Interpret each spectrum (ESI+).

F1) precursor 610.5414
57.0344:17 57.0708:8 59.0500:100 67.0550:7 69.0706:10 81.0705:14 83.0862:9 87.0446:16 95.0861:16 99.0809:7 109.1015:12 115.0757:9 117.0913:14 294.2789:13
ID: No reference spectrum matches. No confident formula. Fragments with one fitting formula: 117.0913 C6H13O2+, 115.0757 C6H11O2+, 109.1015 C8H13+, 99.0809 C6H11O+, 95.0861 C7H11+, 87.0446 C4H7O2+, 83.0862 C6H11+, 81.0705 C6H9+, 69.0706 C5H9+, 67.0550 C5H7+, 59.0500 C3H7O+. Eluted at 58.7 min.

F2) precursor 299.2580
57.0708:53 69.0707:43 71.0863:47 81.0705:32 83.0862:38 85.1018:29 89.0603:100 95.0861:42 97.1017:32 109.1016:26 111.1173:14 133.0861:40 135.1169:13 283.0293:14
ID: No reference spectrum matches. No confident formula. Fragments with one fitting formula: 111.1173 C8H15+, 109.1016 C8H13+, 97.1017 C7H13+, 95.0861 C7H11+, 89.0603 C4H9O2+, 85.1018 C6H13+, 83.0862 C6H11+, 81.0705 C6H9+, 71.0863 C5H11+, 69.0707 C5H9+. Eluted at 58.6 min.

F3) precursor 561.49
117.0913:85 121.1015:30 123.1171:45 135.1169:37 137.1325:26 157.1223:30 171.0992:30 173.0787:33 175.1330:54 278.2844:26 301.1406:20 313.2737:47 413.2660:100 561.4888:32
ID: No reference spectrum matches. No confident formula. Fragments with one fitting formula: 137.1325 C10H17+, 135.1169 C10H15+, 123.1171 C9H15+, 121.1015 C9H13+, 117.0913 C6H13O2+. Eluted at 58.6 min.

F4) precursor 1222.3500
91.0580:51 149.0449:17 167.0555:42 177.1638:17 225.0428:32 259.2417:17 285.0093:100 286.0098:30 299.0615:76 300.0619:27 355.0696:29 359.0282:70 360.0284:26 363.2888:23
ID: Likely siloxane background ion. Eluted at 58.6 min.

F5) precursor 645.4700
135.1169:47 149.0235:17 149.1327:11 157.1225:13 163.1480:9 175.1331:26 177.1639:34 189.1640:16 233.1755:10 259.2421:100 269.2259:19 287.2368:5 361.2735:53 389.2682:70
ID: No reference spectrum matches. No confident formula. Fragments with one fitting formula: 149.1327 C11H17+, 135.1169 C10H15+. Eluted at 58.6 min.

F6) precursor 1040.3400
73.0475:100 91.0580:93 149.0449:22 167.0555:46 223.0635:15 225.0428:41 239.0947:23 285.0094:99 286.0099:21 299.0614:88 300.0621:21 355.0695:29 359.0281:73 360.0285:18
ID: Likely siloxane background ion. Eluted at 58.7 min.

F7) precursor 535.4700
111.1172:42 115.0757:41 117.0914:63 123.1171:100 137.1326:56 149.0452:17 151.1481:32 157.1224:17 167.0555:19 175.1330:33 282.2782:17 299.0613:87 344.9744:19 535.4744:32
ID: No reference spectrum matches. No confident formula. Fragments with one fitting formula: 149.0452 C5H9O5+, 137.1326 C10H17+, 123.1171 C9H15+, 117.0914 C6H13O2+, 115.0757 C6H11O2+, 111.1172 C8H15+. Eluted at 58.5 min.

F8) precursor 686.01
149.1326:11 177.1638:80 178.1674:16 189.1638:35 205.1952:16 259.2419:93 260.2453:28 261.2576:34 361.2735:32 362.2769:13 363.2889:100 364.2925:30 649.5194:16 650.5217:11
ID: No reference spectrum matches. No confident formula. Fragments with one fitting formula: 149.1326 C11H17+. Eluted at 58.6 min.

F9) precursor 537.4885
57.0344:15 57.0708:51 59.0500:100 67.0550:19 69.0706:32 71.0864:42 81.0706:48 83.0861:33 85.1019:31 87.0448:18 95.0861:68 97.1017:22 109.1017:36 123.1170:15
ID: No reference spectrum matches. No confident formula. Fragments with one fitting formula: 123.1170 C9H15+, 109.1017 C8H13+, 97.1017 C7H13+, 95.0861 C7H11+, 87.0448 C4H7O2+, 85.1019 C6H13+, 83.0861 C6H11+, 81.0706 C6H9+, 71.0864 C5H11+, 69.0706 C5H9+, 67.0550 C5H7+, 59.0500 C3H7O+. Eluted at 58.6 min.

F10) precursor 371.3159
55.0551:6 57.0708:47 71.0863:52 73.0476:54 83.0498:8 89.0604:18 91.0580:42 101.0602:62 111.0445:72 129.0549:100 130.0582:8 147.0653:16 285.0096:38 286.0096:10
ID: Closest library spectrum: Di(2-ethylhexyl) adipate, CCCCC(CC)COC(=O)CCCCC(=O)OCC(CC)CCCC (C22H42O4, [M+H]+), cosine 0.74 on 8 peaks; too weak to name it. No confident formula. Fragments with one fitting formula: 129.0549 C6H9O3+, 111.0445 C6H7O2+, 101.0602 C5H9O2+, 89.0604 C4H9O2+, 83.0498 C5H7O+, 71.0863 C5H11+. Eluted at 58.7 min.

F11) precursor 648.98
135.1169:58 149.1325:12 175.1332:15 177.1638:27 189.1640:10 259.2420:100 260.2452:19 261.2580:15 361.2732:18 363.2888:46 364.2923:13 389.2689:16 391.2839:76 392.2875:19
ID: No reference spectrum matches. No confident formula. Fragments with one fitting formula: 149.1325 C11H17+, 135.1169 C10H15+. Eluted at 58.6 min.

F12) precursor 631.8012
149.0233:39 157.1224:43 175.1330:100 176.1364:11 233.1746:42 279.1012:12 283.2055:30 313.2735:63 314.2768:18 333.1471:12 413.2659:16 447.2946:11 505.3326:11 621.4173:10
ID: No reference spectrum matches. No confident formula. Eluted at 58.5 min.

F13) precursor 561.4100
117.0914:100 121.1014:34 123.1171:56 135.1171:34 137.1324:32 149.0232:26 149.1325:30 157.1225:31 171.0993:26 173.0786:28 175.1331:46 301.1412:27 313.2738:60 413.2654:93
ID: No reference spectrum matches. No confident formula. Fragments with one fitting formula: 135.1171 C10H15+, 123.1171 C9H15+, 121.1014 C9H13+, 117.0914 C6H13O2+. Eluted at 58.5 min.

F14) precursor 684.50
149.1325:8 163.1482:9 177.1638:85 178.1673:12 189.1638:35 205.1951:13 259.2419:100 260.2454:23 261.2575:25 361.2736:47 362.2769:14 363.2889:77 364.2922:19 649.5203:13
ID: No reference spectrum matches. No confident formula. Eluted at 58.5 min.

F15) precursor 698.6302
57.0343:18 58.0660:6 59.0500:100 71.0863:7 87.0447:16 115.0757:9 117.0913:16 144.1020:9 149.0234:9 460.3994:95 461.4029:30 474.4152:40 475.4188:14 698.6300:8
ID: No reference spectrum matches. No confident formula. Fragments with one fitting formula: 117.0913 C6H13O2+, 115.0757 C6H11O2+, 87.0447 C4H7O2+, 71.0863 C5H11+, 59.0500 C3H7O+, 58.0660 C3H8N+, 57.0343 C3H5O+. Eluted at 58.5 min.

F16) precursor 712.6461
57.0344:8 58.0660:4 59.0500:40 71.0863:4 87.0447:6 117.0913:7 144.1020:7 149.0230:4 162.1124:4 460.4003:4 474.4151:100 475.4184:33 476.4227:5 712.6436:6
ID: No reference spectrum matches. No confident formula. Fragments with one fitting formula: 117.0913 C6H13O2+, 87.0447 C4H7O2+, 59.0500 C3H7O+. Eluted at 58.5 min.

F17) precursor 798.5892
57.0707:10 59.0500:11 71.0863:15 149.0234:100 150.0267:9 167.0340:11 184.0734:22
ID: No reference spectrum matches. No confident formula. Fragments with one fitting formula: 71.0863 C5H11+, 59.0500 C3H7O+. Eluted at 58.7 min.

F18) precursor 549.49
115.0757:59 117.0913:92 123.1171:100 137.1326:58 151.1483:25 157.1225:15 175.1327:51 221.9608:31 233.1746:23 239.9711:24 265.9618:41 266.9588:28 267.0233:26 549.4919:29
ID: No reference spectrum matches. No confident formula. Fragments with one fitting formula: 151.1483 C11H19+, 137.1326 C10H17+, 123.1171 C9H15+, 117.0913 C6H13O2+, 115.0757 C6H11O2+. Eluted at 58.5 min.

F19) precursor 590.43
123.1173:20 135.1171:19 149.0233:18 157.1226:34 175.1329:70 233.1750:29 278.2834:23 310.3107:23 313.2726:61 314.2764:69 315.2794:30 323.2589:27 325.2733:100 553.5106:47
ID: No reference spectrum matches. No confident formula. Fragments with one fitting formula: 157.1226 C9H17O2+, 135.1171 C10H15+, 123.1173 C9H15+. Eluted at 58.5 min.

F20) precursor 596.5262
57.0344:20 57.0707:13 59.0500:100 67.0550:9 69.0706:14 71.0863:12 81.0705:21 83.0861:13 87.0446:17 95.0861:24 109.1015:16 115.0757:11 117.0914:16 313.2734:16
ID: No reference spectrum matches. No confident formula. Fragments with one fitting formula: 117.0914 C6H13O2+, 115.0757 C6H11O2+, 109.1015 C8H13+, 95.0861 C7H11+, 87.0446 C4H7O2+, 83.0861 C6H11+, 81.0705 C6H9+, 71.0863 C5H11+, 69.0706 C5H9+, 67.0550 C5H7+, 59.0500 C3H7O+. Eluted at 58.7 min.

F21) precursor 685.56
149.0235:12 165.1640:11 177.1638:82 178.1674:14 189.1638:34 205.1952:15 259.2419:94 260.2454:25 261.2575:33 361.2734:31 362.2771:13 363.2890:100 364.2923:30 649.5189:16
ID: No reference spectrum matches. No confident formula. Fragments with one fitting formula: 165.1640 C12H21+. Eluted at 58.7 min.

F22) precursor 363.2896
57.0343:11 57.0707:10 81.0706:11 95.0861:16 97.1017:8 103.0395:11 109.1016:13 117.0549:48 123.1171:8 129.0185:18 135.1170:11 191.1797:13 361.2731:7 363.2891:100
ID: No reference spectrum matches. No confident formula. Fragments with one fitting formula: 135.1170 C10H15+, 123.1171 C9H15+, 117.0549 C5H9O3+, 109.1016 C8H13+, 103.0395 C4H7O3+, 97.1017 C7H13+, 95.0861 C7H11+, 81.0706 C6H9+, 57.0707 C4H9+, 57.0343 C3H5O+. Eluted at 58.6 min.

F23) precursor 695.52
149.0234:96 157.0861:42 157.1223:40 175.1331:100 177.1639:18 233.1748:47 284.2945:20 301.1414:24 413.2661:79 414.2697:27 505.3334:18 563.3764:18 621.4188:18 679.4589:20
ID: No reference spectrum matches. No confident formula. Eluted at 58.5 min.

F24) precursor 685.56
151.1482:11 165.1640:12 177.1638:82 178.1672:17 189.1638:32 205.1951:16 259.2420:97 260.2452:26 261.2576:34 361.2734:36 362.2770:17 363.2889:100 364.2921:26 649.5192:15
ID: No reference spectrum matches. No confident formula. Fragments with one fitting formula: 165.1640 C12H21+, 151.1482 C11H19+. Eluted at 58.5 min.

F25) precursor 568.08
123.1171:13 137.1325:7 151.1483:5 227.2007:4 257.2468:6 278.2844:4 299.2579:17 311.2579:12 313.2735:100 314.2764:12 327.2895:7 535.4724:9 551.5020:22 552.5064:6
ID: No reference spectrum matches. No confident formula. Fragments with one fitting formula: 151.1483 C11H19+, 137.1325 C10H17+, 123.1171 C9H15+. Eluted at 58.6 min.

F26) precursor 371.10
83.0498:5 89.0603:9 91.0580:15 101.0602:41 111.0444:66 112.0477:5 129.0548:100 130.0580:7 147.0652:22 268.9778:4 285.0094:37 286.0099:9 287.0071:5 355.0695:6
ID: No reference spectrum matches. No confident formula. Fragments with one fitting formula: 129.0548 C6H9O3+, 111.0444 C6H7O2+, 101.0602 C5H9O2+, 89.0603 C4H9O2+. Eluted at 58.5 min.

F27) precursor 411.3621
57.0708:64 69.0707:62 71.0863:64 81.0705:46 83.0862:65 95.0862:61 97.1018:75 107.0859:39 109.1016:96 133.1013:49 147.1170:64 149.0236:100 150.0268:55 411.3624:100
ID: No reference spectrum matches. No confident formula. Fragments with one fitting formula: 147.1170 C11H15+, 109.1016 C8H13+, 107.0859 C8H11+, 97.1018 C7H13+, 95.0862 C7H11+, 83.0862 C6H11+, 81.0705 C6H9+, 71.0863 C5H11+, 69.0707 C5H9+. Eluted at 58.7 min.

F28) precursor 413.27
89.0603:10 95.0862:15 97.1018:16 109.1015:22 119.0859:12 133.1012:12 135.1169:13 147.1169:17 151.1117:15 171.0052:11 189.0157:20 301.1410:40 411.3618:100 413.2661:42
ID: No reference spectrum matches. No confident formula. Fragments with one fitting formula: 147.1169 C11H15+, 135.1169 C10H15+, 119.0859 C9H11+, 109.1015 C8H13+, 97.1018 C7H13+, 95.0862 C7H11+, 89.0603 C4H9O2+. Eluted at 58.5 min.

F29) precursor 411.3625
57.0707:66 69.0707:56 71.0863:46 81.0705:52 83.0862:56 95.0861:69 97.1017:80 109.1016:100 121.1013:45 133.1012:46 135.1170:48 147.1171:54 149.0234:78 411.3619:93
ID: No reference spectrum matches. No confident formula. Fragments with one fitting formula: 147.1171 C11H15+, 135.1170 C10H15+, 121.1013 C9H13+, 109.1016 C8H13+, 97.1017 C7H13+, 95.0861 C7H11+, 83.0862 C6H11+, 81.0705 C6H9+, 71.0863 C5H11+, 69.0707 C5H9+. Eluted at 58.5 min.

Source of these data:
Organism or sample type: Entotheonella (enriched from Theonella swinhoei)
Mass spectrometer: Q Exactive
Dataset: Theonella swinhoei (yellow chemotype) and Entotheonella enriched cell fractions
